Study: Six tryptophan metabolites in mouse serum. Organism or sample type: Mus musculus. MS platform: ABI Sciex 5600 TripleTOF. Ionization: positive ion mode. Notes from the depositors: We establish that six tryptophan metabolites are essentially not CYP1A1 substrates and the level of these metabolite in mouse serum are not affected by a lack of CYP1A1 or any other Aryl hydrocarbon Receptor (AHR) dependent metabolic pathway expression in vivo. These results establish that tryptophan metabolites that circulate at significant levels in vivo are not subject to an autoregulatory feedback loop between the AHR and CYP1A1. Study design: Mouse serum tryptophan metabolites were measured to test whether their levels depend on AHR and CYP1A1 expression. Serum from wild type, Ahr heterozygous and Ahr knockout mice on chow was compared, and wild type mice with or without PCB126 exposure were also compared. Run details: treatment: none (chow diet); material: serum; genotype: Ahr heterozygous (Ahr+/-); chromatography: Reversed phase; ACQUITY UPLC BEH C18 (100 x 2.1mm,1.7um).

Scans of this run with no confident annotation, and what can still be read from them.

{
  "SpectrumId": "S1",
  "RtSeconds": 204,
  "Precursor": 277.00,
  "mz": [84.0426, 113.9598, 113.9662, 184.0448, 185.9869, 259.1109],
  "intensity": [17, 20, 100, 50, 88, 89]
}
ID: Reads as inorganic or metal-containing ion. A better scan would help confirm this.

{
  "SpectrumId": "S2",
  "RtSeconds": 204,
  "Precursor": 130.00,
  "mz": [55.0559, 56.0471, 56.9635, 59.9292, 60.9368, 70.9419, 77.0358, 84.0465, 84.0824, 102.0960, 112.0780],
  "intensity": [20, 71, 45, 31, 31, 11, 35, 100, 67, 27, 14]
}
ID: Reads as inorganic or metal-containing ion. A better scan would help confirm this.

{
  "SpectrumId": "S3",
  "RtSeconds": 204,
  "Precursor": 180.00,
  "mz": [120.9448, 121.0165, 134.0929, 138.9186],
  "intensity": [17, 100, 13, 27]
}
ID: Reads as inorganic or metal-containing ion. A better scan would help confirm this.

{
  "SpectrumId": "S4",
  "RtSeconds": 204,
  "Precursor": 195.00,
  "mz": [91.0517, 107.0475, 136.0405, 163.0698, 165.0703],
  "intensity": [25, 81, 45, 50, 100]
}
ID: Reads as inorganic or metal-containing ion. A better scan would help confirm this.

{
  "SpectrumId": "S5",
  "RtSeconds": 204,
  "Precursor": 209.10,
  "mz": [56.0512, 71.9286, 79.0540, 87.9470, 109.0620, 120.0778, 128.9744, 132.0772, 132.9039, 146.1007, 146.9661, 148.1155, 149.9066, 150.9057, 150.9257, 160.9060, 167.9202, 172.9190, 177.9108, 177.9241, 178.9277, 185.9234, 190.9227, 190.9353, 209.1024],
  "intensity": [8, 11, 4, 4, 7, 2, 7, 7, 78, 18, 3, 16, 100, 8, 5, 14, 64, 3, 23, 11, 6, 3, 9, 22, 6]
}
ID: Reads as inorganic or metal-containing ion.

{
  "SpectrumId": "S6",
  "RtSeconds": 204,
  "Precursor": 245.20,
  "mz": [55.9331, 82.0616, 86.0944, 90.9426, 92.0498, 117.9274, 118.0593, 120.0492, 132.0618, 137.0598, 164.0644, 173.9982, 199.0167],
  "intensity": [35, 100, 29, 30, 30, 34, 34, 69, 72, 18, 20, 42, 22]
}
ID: Reads as inorganic or metal-containing ion. A better scan would help confirm this.

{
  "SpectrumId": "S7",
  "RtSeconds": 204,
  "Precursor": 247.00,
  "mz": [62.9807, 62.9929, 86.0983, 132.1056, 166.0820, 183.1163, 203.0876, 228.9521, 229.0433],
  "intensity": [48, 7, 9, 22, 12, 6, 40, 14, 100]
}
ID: Reads as inorganic or metal-containing ion. A better scan would help confirm this.

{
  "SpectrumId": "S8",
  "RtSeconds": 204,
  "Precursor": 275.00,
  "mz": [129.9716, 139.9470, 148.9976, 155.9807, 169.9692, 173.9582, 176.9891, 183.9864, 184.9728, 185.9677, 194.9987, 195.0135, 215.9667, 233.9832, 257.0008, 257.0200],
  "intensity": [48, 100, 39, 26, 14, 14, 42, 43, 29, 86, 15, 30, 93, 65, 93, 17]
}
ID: Reads as inorganic or metal-containing ion. A better scan would help confirm this.

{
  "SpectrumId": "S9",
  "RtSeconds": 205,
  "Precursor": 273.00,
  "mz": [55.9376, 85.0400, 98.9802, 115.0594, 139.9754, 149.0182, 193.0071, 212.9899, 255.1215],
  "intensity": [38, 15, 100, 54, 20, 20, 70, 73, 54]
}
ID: Reads as inorganic or metal-containing ion. A better scan would help confirm this.

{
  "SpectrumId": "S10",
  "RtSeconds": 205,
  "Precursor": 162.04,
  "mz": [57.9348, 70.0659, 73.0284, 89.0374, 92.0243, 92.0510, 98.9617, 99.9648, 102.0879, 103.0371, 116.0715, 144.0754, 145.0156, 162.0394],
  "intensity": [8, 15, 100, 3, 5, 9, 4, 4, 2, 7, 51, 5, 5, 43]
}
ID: Small ions: 92.0243 C4H2N3+, 73.0284 C3H5O2+. Formula: undetermined. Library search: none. The spectrum may be mixed.

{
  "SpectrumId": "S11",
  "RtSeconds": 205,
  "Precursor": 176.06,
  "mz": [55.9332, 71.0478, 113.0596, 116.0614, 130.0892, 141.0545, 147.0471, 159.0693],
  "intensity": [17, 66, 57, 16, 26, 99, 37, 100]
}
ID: Reads as inorganic or metal-containing ion. A better scan would help confirm this.

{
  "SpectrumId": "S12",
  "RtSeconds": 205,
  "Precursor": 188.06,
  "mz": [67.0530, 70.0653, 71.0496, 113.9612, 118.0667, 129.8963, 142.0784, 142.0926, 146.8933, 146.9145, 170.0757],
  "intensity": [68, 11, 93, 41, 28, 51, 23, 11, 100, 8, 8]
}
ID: Reads as inorganic or metal-containing ion. A better scan would help confirm this.

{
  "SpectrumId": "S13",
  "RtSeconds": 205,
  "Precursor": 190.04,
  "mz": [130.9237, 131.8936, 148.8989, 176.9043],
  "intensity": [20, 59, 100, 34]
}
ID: Reads as inorganic or metal-containing ion. A better scan would help confirm this.

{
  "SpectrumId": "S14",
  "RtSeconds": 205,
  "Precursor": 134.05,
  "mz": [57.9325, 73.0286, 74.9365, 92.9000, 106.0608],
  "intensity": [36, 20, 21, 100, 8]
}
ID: Reads as inorganic or metal-containing ion.

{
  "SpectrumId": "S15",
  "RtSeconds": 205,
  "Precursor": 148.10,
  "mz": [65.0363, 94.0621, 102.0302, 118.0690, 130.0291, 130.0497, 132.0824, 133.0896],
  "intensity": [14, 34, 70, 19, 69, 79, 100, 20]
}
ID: Reads as inorganic or metal-containing ion. A better scan would help confirm this.
